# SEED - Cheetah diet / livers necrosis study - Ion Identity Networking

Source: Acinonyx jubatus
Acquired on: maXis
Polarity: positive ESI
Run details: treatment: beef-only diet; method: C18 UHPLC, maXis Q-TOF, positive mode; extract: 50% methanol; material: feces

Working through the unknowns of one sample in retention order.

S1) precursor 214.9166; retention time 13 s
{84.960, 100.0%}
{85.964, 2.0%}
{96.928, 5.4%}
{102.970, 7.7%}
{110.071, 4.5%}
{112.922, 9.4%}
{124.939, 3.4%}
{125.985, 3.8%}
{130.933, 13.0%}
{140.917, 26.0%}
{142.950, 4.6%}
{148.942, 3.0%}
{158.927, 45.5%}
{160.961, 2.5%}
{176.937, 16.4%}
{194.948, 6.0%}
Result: Reads as inorganic or metal-containing ion. (p = 0.80)

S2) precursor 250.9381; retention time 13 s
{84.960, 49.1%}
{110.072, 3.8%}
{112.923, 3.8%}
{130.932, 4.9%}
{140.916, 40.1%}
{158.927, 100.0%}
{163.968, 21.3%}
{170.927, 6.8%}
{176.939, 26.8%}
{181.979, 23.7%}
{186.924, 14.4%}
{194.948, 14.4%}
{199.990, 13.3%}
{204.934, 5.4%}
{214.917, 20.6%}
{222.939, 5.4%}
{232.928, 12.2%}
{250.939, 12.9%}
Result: Reads as inorganic or metal-containing ion. (p = 0.80)

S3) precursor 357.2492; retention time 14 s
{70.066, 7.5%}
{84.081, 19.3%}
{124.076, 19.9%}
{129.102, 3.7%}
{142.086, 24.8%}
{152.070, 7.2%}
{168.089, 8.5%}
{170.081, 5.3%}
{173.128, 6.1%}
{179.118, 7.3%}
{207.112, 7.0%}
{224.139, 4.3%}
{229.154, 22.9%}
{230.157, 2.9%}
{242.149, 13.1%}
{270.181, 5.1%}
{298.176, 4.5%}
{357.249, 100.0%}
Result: Losses from the precursor: C3H9N to 298.176. Low-mass fragments fit 170.081 C8H12NO3+, 152.070 C8H10NO2+, 124.076 C7H10NO+, 84.081 C5H10N+, 70.066 C4H8N+. Ranked ion formulas (unconfirmed): C17H33N4O4+, score 0.36.

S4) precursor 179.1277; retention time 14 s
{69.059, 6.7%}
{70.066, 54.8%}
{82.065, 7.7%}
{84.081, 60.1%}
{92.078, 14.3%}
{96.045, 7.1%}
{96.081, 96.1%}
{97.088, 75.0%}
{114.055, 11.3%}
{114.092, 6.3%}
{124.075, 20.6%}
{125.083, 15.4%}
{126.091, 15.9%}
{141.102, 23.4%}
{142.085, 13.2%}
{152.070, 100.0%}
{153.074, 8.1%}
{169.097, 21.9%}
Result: Tentative composition C9H15N4+. The call may need more than this one scan. (p = 0.76).
Peak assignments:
  70.066 C4H8N+ (C5H7N3 lost)
  82.065 C5H8N+ (C4H7N3 lost)
  84.081 C5H10N+ (C4H5N3 lost)
  96.081 C6H10N+ (C3H5N3 lost)

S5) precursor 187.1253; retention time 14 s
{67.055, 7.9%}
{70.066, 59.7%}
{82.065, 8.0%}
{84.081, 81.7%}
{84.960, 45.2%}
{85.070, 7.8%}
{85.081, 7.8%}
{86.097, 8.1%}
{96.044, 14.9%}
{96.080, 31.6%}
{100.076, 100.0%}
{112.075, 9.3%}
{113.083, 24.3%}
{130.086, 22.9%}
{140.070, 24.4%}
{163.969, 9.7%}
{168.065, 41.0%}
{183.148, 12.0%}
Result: Low-mass fragments fit 96.080 C6H10N+, 84.081 C5H10N+, 82.065 C5H8N+, 67.055 C5H7+.

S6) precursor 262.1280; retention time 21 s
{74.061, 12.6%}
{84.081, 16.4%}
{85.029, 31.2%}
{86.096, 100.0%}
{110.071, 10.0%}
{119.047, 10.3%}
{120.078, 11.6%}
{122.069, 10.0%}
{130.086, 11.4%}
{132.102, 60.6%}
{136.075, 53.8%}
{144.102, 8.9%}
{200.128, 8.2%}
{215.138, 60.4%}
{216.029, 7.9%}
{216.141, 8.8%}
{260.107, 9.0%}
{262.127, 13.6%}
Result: C11H20NO6+; most likely C11H19NO6 as [M+H]+. No structure assigned. (p = 0.74).
Peak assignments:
  74.061 C3H8NO+ (C8H12O5 lost)
  84.081 C5H10N+ (C6H10O6 lost)
  85.029 C4H5O2+ (C7H15NO4 lost)
  86.096 C5H12N+ (C6H8O6 lost)
  130.086 C6H12NO2+ (C5H8O4 lost)
  132.102 C6H14NO2+ (C5H6O4 lost)
  136.075 C8H10NO+ (C3H10O5 lost)
  144.102 C7H14NO2+ (C4H6O4 lost)
  200.128 C10H18NO3+ (CH2O3 lost)
  262.127 C11H20NO6+ precursor

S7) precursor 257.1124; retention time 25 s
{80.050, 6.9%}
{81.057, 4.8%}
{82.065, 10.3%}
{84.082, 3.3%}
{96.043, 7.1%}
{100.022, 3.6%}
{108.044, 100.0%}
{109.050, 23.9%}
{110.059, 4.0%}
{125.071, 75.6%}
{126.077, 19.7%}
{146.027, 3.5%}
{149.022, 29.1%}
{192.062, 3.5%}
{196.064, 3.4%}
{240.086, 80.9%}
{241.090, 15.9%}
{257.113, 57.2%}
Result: [M+H]+ of C11H16N2O5; best candidate, uncertain: 1-(beta-Ribofuranosyl)-1,4-dihydronicotinamide, NC(=O)C1=CN(C2OC(CO)C(O)C2O)C=CC1. (p = 0.55).
Structure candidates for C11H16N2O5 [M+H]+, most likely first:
  1-(beta-Ribofuranosyl)-1,4-dihydronicotinamide, NC(=O)C1=CN(C2OC(CO)C(O)C2O)C=CC1, p=55%
  NC(=O)C1=CN(C2(O)COC(CO)C2O)C=CC1, p=3%
  none of these, p=42%
Peak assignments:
  80.050 C5H6N+ (C6H11NO5 lost)
  82.065 C5H8N+ (C6H9NO5 lost)
  108.044 C6H6NO+ (C5H11NO4 lost)
  125.071 C6H9N2O+ (C5H8O4 lost)
  149.022 C8H5O3+ (C3H12N2O2 lost)
  240.086 C11H14NO5+ (NH3 lost)
  257.113 C11H17N2O5+ precursor

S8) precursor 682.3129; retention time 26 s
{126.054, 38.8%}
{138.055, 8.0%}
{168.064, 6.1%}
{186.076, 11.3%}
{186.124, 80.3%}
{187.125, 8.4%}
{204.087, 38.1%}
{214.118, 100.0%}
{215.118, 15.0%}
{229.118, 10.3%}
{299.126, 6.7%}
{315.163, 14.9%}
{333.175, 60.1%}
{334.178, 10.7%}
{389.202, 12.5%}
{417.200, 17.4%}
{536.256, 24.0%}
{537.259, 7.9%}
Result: C27H48N5O15+; most likely C27H47N5O15 as [M+H]+. No structure assigned. A better scan would help confirm this. (p = 0.85).
Peak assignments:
  126.054 C6H8NO2+
  138.055 C7H8NO2+
  186.124 C8H16N3O2+
  214.118 C9H16N3O3+
  215.118 C13H15N2O+
  229.118 C10H17N2O4+
  315.163 C12H27O9+
  333.175 C13H25N4O6+
  417.200 C19H31NO9+•
  536.256 C21H38N5O11+ (C6H10O4 lost)

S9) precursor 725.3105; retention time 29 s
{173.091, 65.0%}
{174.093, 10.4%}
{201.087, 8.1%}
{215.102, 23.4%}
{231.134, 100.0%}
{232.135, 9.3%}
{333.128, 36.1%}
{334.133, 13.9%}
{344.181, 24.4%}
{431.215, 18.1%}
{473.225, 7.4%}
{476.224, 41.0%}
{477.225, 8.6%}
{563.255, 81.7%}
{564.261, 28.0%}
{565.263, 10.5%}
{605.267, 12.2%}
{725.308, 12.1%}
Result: Tentative composition C29H49N4O17+. (p = 0.71).
Peak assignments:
  173.091 C7H13N2O3+
  201.087 C8H13N2O4+
  215.102 C9H15N2O4+
  231.134 C10H19N2O4+
  344.181 C15H26N3O6+
  563.255 C23H39N4O12+ (C6H10O5 lost)
  605.267 C25H41N4O13+ (C4H8O4 lost)
  725.308 C29H49N4O17+ precursor

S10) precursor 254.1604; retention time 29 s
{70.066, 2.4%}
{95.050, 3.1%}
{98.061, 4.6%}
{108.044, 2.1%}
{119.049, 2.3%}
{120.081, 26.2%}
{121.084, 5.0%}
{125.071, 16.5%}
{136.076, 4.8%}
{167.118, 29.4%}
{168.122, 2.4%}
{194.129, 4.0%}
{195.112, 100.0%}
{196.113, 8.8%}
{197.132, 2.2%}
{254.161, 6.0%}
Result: [M+H]+ of C11H19N5O2; a weak lead is Verpacamide A, NC(N)=NCCCC1NC(=O)C2CCCN2C1=O or something close to it. Class: Carboxylic acids and derivatives. (p = 0.69).
Structure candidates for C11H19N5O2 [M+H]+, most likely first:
  Verpacamide A, NC(N)=NCCCC1NC(=O)C2CCCN2C1=O, p=69%
  none of these, p=31%
Peak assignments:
  98.061 C5H8NO+ (C6H12N4O lost)
  120.081 C8H10N+ (C3H10N4O2 lost)
  125.071 C6H9N2O+ (C5H11N3O lost)
  136.076 C8H10NO+ (C3H10N4O lost)
  167.118 C9H15N2O+ (C2H5N3O lost)
  195.112 C10H15N2O2+ (CH5N3 lost)
  254.161 C11H20N5O2+ precursor

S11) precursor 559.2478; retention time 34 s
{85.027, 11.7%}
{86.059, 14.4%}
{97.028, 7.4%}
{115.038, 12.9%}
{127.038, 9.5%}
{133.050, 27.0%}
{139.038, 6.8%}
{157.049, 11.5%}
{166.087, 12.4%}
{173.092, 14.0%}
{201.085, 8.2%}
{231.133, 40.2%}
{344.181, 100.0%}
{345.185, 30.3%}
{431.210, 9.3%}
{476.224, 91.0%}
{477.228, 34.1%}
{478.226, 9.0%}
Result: Low-mass fragments fit 166.087 C9H12NO2+, 86.059 C4H8NO+, 85.027 C4H5O2+.

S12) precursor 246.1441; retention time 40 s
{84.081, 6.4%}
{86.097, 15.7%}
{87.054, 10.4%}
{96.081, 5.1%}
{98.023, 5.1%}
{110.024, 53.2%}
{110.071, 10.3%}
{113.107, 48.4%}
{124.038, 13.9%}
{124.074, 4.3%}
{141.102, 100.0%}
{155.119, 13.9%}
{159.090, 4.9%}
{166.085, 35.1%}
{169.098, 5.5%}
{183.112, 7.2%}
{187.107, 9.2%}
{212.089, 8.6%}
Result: [M+H]+ of C10H19N3O4; a weak lead is Asn-Leu, CC(C)CC(NC(=O)C(N)CC(N)=O)C(=O)O or something close to it. Class: Carboxylic acids and derivatives. (p = 0.64).
Structure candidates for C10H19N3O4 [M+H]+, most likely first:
  Asn-Leu, CC(C)CC(NC(=O)C(N)CC(N)=O)C(=O)O, p=64%
  Asparaginyl-Isoleucine, CCC(C)C(NC(=O)C(N)CC(N)=O)C(=O)O, p=4%
  none of these, p=32%
Peak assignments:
  84.081 C5H10N+ (C5H10N2O4 lost)
  86.097 C5H12N+ (C5H8N2O4 lost)
  87.054 C3H7N2O+ (C7H13NO3 lost)
  96.081 C6H10N+ (C4H10N2O4 lost)
  98.023 C4H4NO2+ (C6H16N2O2 lost)
  110.024 C5H4NO2+ (C5H16N2O2 lost)
  110.071 C5H8N3+ (C5H12O4 lost)
  113.107 C6H13N2+ (C4H7NO4 lost)
  141.102 C7H13N2O+ (C3H7NO3 lost)
  166.085 C9H12NO2+ (CH8N2O2 lost)
  183.112 C9H15N2O2+ (CH5NO2 lost)
  187.107 C8H15N2O3+ (C2H5NO lost)

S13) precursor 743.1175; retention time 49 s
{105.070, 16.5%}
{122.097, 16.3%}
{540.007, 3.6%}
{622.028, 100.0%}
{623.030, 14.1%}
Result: Low-mass fragments fit 122.097 C8H12N+, 105.070 C8H9+.

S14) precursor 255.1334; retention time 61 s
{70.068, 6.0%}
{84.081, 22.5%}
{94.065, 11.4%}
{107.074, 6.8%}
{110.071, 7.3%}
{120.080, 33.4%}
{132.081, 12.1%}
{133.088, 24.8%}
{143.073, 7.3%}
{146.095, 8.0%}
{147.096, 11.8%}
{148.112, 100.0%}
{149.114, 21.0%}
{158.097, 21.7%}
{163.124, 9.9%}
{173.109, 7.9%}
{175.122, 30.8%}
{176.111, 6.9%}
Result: C12H19N2O4+; most likely C12H18N2O4 as [M+H]+. No structure assigned. (p = 0.89).
Structure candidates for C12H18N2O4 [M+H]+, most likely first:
  pyrraline, NC(CCCCn1c(C=O)ccc1CO)C(=O)O, p=30%
  none of these, p=70%
Peak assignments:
  84.081 C5H10N+ (C7H9NO4 lost)
  94.065 C6H8N+ (C6H11NO4 lost)
  120.080 C8H10N+ (C4H9NO4 lost)
  132.081 C9H10N+ (C3H9NO4 lost)
  133.088 C9H11N+•
  148.112 C10H14N+ (C2H5NO4 lost)
  175.122 C11H15N2+ (CH4O4 lost)

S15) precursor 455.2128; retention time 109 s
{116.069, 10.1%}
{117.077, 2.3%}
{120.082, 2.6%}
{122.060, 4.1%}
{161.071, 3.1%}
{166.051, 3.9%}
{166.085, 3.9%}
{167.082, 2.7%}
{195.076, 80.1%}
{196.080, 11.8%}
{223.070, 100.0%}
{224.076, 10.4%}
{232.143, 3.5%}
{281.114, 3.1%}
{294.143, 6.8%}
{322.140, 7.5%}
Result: Ranked ion formulas (unconfirmed): C20H31N4O8+, score 0.14.

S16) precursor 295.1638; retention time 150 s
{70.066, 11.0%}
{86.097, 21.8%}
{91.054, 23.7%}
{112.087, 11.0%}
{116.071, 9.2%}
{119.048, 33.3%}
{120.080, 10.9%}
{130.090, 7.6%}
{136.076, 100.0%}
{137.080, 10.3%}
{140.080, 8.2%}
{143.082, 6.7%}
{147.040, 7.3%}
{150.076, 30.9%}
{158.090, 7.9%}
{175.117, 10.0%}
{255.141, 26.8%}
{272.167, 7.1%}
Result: [M+H]+ of C15H22N2O4; probably H-Tyr-Leu-OH, CC(C)CC(NC(=O)C(N)Cc1ccc(O)cc1)C(=O)O or a near isomer. Class: Carboxylic acids and derivatives. A better scan would help confirm this. (p = 0.88).
Structure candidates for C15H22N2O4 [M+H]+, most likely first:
  H-Tyr-Leu-OH, CC(C)CC(NC(=O)C(N)Cc1ccc(O)cc1)C(=O)O, p=36%
  H-Tyr-Ile-OH, CCC(C)C(NC(=O)C(N)Cc1ccc(O)cc1)C(=O)O, p=8%
  none of these, p=56%
Peak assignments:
  91.054 C7H7+
  116.071 C5H10NO2+ (C10H13NO2 lost)
  119.048 C8H7O+ (C7H16N2O3 lost)
  120.080 C8H10N+ (C7H13NO4 lost)
  136.076 C8H10NO+ (C7H13NO3 lost)
  143.082 C6H11N2O2+ (C9H12O2 lost)
  147.040 C4H7N2O4+ (C11H16 lost)
  150.076 C5H12NO4+ (C10H11N lost)

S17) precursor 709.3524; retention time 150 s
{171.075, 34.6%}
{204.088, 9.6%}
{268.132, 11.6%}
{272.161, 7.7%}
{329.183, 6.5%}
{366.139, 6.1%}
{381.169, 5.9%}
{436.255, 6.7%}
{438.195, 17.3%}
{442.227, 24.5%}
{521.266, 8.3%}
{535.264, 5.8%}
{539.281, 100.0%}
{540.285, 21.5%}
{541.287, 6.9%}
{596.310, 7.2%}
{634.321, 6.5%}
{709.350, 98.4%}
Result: Tentative composition C31H49N8O11+. (p = 0.67).
Peak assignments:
  171.075 C7H11N2O3+
  204.088 C9H10N5O+
  268.132 C17H18NO2+
  272.161 C13H18N7+
  634.321 C29H44N7O9+ (C2H5NO2 lost)
  709.350 C31H49N8O11+ precursor

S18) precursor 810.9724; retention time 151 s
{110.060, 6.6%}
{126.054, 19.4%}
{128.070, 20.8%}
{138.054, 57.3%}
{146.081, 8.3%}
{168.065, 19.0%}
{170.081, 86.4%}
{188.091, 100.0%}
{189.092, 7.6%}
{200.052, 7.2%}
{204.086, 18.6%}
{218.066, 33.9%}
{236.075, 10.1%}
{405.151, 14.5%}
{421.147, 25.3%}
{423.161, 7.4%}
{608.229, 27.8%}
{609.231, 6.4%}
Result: Low-mass fragments fit 168.065 C8H10NO3+, 146.081 C6H12NO3+, 110.060 C6H8NO+.

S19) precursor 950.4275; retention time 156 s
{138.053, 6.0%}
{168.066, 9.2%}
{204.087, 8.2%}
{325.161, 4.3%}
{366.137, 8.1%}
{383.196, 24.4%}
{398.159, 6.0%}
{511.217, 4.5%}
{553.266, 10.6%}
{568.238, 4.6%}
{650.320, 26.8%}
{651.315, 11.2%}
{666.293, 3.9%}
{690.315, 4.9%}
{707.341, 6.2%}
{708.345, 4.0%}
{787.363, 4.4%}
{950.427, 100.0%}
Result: Low-mass fragments fit 168.066 C8H10NO3+.

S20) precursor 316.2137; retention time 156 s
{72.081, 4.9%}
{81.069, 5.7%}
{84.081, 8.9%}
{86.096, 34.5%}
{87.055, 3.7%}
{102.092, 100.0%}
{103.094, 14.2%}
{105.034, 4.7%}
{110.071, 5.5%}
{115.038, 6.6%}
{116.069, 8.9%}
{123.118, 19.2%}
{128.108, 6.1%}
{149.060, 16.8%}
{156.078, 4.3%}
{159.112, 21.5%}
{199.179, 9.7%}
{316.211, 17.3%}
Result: Low-mass fragments fit 115.038 C5H7O3+, 110.071 C5H8N3+, 102.092 C5H12NO+, 86.096 C5H12N+, 84.081 C5H10N+, 81.069 C6H9+.

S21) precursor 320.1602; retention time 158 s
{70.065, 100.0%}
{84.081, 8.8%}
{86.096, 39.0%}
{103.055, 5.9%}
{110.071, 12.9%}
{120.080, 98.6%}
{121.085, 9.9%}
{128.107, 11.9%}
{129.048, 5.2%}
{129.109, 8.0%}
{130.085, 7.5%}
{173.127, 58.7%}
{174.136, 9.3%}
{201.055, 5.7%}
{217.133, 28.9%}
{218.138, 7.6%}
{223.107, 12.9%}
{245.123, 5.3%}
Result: [M+H]+ of C16H21N3O4; probably Pro-Phe-Gly, O=C(O)CNC(=O)C(Cc1ccccc1)NC(=O)C1CCCN1 or a near isomer. Class: Polypeptides. (p = 0.72).
Structure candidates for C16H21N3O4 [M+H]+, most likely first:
  Pro-Phe-Gly, O=C(O)CNC(=O)C(Cc1ccccc1)NC(=O)C1CCCN1, p=72%
  none of these, p=28%
Peak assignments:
  70.065 C4H8N+
  84.081 C5H10N+
  86.096 C5H12N+
  103.055 C8H7+
  110.071 C5H8N3+
  120.080 C8H10N+
  128.107 C7H14NO+ (C9H8N2O3 lost)
  217.133 C13H17N2O+ (C3H5NO3 lost)
  223.107 C11H15N2O3+ (C5H7NO lost)

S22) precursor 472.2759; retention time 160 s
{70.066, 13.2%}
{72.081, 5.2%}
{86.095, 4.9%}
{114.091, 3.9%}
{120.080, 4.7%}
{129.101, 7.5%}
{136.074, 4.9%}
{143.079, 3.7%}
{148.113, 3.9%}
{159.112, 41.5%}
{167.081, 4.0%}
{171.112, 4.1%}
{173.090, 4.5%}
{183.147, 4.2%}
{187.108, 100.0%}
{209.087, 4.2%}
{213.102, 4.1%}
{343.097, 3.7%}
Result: Tentative composition C21H38N5O7+. (p = 0.53).
Peak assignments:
  70.066 C4H8N+
  72.081 C4H10N+
  120.080 C8H10N+
  129.101 C6H13N2O+
  136.074 C8H10NO+
  159.112 C7H15N2O2+
  171.112 C8H15N2O2+
  187.108 C8H15N2O3+
  209.087 C5H13N4O5+
  213.102 C13H13N2O+

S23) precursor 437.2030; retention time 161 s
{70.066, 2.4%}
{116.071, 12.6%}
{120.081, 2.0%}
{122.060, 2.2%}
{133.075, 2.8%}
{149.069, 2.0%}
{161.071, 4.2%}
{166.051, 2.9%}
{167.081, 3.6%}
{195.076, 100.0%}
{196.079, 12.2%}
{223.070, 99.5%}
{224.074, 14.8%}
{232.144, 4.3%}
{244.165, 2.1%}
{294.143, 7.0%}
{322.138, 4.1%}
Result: Tentative composition C20H29N4O7+. (p = 0.58).
Peak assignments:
  116.071 C5H10NO2+
  161.071 C9H9N2O+
  195.076 C9H11N2O3+
  223.070 C10H11N2O4+
  232.144 C13H18N3O+
  294.143 C14H20N3O4+ (C6H9NO3 lost)
  322.138 C15H20N3O5+ (C5H9NO2 lost)

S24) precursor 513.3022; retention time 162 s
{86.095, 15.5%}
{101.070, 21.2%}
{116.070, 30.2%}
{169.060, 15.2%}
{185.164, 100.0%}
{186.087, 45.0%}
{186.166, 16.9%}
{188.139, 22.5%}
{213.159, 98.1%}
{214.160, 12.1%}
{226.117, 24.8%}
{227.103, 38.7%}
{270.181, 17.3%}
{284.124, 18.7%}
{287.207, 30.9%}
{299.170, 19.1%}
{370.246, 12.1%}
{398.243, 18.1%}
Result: C23H41N6O7+; most likely C23H40N6O7 as [M+H]+. No structure assigned. (p = 0.85).
Peak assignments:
  101.070 C4H9N2O+
  116.070 C5H10NO2+
  169.060 C7H9N2O3+
  185.164 C10H21N2O+
  186.087 C7H12N3O3+
  188.139 C8H18N3O2+
  213.159 C11H21N2O2+
  226.117 C10H16N3O3+
  270.181 C13H24N3O3+
  284.124 C12H18N3O5+
  287.207 C13H27N4O3+
  299.170 C13H23N4O4+
  398.243 C21H30N6O2+•

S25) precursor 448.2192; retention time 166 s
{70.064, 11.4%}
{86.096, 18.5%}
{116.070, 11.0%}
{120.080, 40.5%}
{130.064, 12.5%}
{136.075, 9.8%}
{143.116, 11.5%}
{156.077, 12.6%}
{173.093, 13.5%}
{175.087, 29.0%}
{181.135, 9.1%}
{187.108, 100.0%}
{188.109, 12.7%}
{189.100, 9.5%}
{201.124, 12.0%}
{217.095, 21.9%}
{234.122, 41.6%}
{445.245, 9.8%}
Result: Low-mass fragments fit 130.064 C9H8N+, 120.080 C8H10N+, 116.070 C5H10NO2+, 86.096 C5H12N+.
